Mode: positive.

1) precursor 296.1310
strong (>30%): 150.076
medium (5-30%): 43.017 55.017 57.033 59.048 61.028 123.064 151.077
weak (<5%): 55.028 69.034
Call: Tentative composition C12H18N5O4+. It comes off at 5.6 min. Energy setting: 20.
Fragment ions: 69.034 C4H5O+; 61.028 C2H5O2+; 59.048 C3H7O+; 57.033 C3H5O+; 55.028 C2H3N2+; 55.017 C3H3O+; 43.017 C2H3O+
Possible structures for C12H17N5O4 [M+H]+ (probability): N(6),2'-O-dimethyladenosine, CNc1ncnc2c1ncn2C1OC(CO)C(O)C1OC (0.22); COC1C(O)C(CO)OC1n1cnc2c(=N)n(C)cnc21 (0.06); CNc1ncnc2c1ncn2C1OC(CO)C(OC)C1O (0.05); COC1C(CO)OC(n2cnc3c(=N)n(C)cnc32)C1O (0.03); not listed (0.64)

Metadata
Organism or sample type: Homo sapiens
Mass spectrometer: Bruker TIMS tof MS
Sample metadata: material: urine; extract: FASP filtrate; chromatography: Reversed phase; Bruker Intensity Solo 1.8 C18-2 (2.1 × 100 mm 1.8 μm 90 Å); factor: Metabolite peak Area; sample source: Urine
Data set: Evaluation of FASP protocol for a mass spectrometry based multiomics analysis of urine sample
